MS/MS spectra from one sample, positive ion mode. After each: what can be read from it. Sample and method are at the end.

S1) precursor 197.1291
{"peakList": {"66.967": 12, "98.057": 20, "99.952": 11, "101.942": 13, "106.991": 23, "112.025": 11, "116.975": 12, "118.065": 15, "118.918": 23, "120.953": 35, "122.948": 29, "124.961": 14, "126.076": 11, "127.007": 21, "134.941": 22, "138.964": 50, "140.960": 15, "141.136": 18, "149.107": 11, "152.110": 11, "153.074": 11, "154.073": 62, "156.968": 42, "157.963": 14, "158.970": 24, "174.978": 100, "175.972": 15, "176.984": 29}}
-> Formula: undetermined. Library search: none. RT = 1.1 min

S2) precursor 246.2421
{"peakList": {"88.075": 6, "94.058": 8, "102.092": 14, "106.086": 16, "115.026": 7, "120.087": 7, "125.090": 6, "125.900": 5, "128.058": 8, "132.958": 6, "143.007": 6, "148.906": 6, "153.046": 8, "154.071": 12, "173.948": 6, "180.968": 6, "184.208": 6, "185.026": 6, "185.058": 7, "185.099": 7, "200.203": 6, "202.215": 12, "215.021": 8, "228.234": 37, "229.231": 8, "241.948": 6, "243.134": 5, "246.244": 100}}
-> Ion formula probably C14H32NO2+. RT = 2.4 min

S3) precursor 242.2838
{"peakList": {"93.069": 3, "96.052": 3, "98.947": 4, "100.111": 48, "101.113": 6, "107.046": 4, "109.065": 3, "124.994": 3, "128.142": 11, "130.160": 7, "138.989": 3, "142.159": [100, "C9H20N+ (loss of C7H16)"], "143.163": 6, "154.074": 6, "164.005": 3, "171.094": 3, "176.096": 3, "180.178": 3, "184.206": [26, "C12H26N+ (loss of C4H10)"], "185.075": 4, "186.222": [26, "C12H28N+ (loss of C4H8)"], "187.224": 3, "191.050": 3, "196.081": 4, "198.219": 3, "223.115": 3, "240.177": 4, "242.284": [57, "C16H36N+ (precursor)"]}}
-> [M]+ of C16H36N; best candidate, uncertain: Tetrabutylammonium, CCCC[N+](CCCC)(CCCC)CCCC. Class: Organonitrogen compounds. This scan alone may not settle the call. (p = 0.57). RT = 2.5 min.
Ranked candidates: Tetrabutylammonium, CCCC[N+](CCCC)(CCCC)CCCC as [M]+: 0.57; dibutyl-ethyl-hexylazanium, CCCCCC[N+](CC)(CCCC)CCCC as [M]+: 0.06; Hexadecylamine, CCCCCCCCCCCCCCCCN as [M+H]+: 0.06; dibutyl-bis(2-methylpropyl)azanium, CCCC[N+](CCCC)(CC(C)C)CC(C)C as [M]+: 0.04; tributyl(2-methylpropyl)azanium, CCCC[N+](CCCC)(CCCC)CC(C)C as [M]+: 0.03; something else: 0.24

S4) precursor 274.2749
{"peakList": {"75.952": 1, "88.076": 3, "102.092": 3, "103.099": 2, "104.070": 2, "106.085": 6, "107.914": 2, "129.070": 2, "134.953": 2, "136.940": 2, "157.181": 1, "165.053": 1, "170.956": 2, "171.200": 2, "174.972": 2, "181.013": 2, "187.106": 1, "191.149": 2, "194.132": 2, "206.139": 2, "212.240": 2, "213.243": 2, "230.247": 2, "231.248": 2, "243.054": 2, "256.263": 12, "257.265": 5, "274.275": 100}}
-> Composition C16H36NO2+; not identified further. RT = 2.5 min

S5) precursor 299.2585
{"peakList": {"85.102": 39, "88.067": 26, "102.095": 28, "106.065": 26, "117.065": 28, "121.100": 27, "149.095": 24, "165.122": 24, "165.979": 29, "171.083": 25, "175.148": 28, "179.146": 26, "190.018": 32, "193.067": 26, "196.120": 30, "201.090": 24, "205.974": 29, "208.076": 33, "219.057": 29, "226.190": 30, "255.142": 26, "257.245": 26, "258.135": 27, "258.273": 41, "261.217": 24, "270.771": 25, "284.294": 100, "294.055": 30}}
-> Ion formula probably C18H35O3+. Much of the strong signal is not assigned to this ion. RT = 2.6 min

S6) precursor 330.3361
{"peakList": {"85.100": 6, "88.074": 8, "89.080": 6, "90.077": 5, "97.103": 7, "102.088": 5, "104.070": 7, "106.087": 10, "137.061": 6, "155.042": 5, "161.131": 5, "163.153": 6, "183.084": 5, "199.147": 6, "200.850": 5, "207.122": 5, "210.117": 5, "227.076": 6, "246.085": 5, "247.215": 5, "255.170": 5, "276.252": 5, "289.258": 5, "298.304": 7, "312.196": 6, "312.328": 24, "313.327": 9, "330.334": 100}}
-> Ion formula probably C20H44NO2+. RT = 2.7 min

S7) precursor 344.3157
{"peakList": {"79.099": 6, "80.057": 8, "81.070": [6, "C6H9+"], "88.075": [11, "C4H10NO+"], "89.080": 9, "106.086": [18, "C4H12NO2+"], "123.119": 8, "127.072": 8, "145.074": 7, "152.113": 7, "153.095": 6, "167.010": 8, "167.162": 6, "174.197": 7, "185.083": 7, "200.887": 7, "201.084": 7, "219.115": 7, "269.269": 7, "283.174": 7, "283.263": [100, "C18H35O2+ (loss of C2H7NO)"], "284.268": 17, "285.273": 10, "287.189": 6, "297.234": 7, "297.300": 39, "298.297": 11, "344.315": [11, "C20H42NO3+ (precursor)"]}}
-> Ion C20H42NO3+, likely [M+H]+ of C20H41NO3; structure open. Class: Fatty Acyls. (p = 0.81). RT = 2.7 min.
Ranked candidates for C20H41NO3 [M+H]+: N,N-bis(2-hydroxyethyl)hexadecanamide, CCCCCCCCCCCCCCCC(=O)N(CCO)CCO: 0.37; 2-(2-aminoethoxy)ethyl hexadecanoate, CCCCCCCCCCCCCCCC(=O)OCCOCCN: 0.07; something else: 0.56

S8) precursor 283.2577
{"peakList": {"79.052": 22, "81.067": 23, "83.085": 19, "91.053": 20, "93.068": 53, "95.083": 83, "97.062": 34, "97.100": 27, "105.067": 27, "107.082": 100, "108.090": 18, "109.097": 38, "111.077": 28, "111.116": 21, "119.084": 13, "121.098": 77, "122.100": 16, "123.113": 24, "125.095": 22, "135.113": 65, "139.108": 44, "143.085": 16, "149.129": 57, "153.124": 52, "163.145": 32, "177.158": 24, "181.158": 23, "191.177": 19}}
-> Formula: undetermined. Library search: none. RT = 2.9 min

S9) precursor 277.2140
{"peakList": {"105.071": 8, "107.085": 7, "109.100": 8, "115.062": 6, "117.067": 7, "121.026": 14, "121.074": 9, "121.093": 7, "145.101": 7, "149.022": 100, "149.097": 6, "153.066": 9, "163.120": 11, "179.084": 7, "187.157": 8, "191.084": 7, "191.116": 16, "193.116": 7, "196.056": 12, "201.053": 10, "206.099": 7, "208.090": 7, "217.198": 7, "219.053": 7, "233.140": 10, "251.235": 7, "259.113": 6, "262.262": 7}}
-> Formula: undetermined. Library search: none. RT = 3.0 min

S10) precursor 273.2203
{"peakList": {"95.085": [15, "C7H11+ (loss of C12H18O)"], "97.064": [20, "C6H9O+ (loss of C13H20)"], "105.069": 15, "107.085": [16, "C8H11+ (loss of C11H18O)"], "109.102": 14, "111.079": 29, "119.086": [12, "C9H11+ (loss of C10H18O)"], "121.102": [16, "C9H13+ (loss of C10H16O)"], "123.081": [12, "C8H11O+ (loss of C11H18)"], "133.101": [21, "C10H13+ (loss of C9H16O)"], "135.080": [10, "C9H11O+ (loss of C10H18)"], "137.093": 15, "145.100": [20, "C11H13+ (loss of C8H16O)"], "147.115": 10, "148.084": 11, "149.095": [25, "C10H13O+ (loss of C9H16)"], "159.118": 10, "161.096": [18, "C11H13O+ (loss of C8H16)"], "163.111": [15, "C11H15O+ (loss of C8H14)"], "169.102": 10, "173.096": [13, "C12H13O+ (loss of C7H16)"], "175.114": 14, "175.146": 15, "188.120": [18, "C13H16O+•"], "201.165": [28, "C15H21+ (loss of C4H8O)"], "215.146": 12, "258.196": 38, "273.220": [100, "C19H29O+ (precursor)"]}}
-> Ion formula probably C19H29O+. (p = 0.63). RT = 3.2 min

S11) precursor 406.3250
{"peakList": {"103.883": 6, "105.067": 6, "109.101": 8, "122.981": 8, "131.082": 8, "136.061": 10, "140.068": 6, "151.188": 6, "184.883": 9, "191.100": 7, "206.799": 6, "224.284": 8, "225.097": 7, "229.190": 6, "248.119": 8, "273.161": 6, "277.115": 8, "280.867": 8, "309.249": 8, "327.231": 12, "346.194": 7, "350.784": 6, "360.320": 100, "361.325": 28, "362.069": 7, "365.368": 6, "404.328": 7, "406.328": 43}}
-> Mass differences fit CH2O2 to 360.320. Formula: undetermined. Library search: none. RT = 3.2 min

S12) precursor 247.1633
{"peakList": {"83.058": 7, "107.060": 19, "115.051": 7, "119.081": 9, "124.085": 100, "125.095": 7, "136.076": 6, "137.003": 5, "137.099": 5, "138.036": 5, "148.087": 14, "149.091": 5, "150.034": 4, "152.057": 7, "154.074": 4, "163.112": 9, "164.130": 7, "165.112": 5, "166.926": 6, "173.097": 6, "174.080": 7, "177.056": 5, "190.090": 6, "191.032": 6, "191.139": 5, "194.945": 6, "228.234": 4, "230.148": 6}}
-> The ion at 124.085 would be the monomer if this is a proton-bound dimer. Formula: undetermined. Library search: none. RT = 3.3 min

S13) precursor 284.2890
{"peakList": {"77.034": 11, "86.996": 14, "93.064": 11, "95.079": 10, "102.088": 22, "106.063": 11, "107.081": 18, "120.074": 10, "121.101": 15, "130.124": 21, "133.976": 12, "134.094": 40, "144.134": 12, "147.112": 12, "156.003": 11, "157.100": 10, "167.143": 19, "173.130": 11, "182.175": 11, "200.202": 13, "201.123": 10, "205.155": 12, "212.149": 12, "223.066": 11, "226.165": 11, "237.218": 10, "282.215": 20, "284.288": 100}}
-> Formula: undetermined. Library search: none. RT = 3.3 min

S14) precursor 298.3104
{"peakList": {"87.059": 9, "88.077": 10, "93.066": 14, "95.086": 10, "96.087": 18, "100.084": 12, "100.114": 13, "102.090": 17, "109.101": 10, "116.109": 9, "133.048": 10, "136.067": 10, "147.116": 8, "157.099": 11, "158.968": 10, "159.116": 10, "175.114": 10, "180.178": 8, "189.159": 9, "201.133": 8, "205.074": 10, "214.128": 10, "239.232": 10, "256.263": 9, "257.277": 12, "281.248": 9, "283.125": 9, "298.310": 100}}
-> Ion formula probably C19H40NO+. RT = 3.4 min

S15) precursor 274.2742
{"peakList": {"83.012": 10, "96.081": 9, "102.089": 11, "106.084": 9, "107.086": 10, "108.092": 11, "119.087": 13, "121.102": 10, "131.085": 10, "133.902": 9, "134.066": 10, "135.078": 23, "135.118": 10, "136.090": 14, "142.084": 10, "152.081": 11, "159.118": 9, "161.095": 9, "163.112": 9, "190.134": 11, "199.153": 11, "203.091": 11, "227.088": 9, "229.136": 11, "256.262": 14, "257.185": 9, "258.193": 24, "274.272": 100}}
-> Ion formula probably C16H36NO2+. RT = 3.4 min

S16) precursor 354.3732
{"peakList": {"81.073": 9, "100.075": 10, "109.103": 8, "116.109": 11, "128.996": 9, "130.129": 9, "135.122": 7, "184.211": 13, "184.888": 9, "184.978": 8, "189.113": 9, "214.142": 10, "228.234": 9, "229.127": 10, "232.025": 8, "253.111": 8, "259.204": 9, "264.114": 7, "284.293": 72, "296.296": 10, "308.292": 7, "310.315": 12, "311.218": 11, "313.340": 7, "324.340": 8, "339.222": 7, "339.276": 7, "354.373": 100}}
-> Tentative formulas, best first: C23H48NO+ (score 0.20, explains 26%). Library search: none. RT = 3.7 min

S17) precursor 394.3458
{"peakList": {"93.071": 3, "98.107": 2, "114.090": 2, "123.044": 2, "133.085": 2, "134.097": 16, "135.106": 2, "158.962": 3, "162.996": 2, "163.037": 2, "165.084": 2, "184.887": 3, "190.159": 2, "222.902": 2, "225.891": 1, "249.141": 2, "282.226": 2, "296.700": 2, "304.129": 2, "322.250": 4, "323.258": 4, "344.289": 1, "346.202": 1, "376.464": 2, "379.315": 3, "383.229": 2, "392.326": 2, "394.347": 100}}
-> Tentatively DODPA, CC(C)(C)CC(C)(C)c1ccc(Nc2ccc(C(C)(C)CC(C)(C)C)cc2)cc1 or a related isomer (C28H43N, [M+H]+). RT = 3.9 min

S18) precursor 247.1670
{"peakList": {"50.950": 2, "83.062": 7, "89.003": 2, "91.053": 2, "102.046": 1, "107.059": 12, "110.056": 2, "123.037": 1, "123.101": 1, "124.087": [100, "C6H10N3+ (loss of C6H9N3)"], "125.089": 11, "133.073": 1, "137.070": 1, "145.088": 1, "148.088": [26, "C8H10N3+ (loss of C4H9N3)"], "149.091": 3, "158.062": 2, "161.085": 1, "165.113": [8, "C8H13N4+ (loss of C4H6N2)"], "165.158": 1, "166.122": 2, "188.048": 2, "189.114": [7, "C10H13N4+ (loss of C2H6N2)"], "206.135": 2, "206.165": 1, "221.071": 2, "231.137": 1, "245.215": 2}}
-> Ion formula probably C12H19N6+. This spectrum alone may not be enough to confirm it. (p = 0.73). RT = 4.1 min

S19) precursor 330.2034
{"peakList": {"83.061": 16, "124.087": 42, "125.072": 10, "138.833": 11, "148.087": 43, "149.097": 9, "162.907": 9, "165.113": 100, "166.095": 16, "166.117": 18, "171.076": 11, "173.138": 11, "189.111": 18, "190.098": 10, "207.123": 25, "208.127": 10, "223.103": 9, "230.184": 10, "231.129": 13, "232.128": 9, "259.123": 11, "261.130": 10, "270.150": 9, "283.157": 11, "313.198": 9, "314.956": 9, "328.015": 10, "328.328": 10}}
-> Formula: undetermined. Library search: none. RT = 4.1 min

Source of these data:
Mass spectrometer: maXis
Study design: Bacterial isolates from the International Space Station were extracted with 50% methanol and profiled by C18 LC-MS/MS in positive mode. The study pairs metabolomic data with metagenomes of each isolate. Runs include isolate samples, solvent and resuspension buffer blanks.
Run type: blank
Method: C18 reversed phase, positive mode, maXis Impact
Dataset: Metabolome vs Metagenome Project
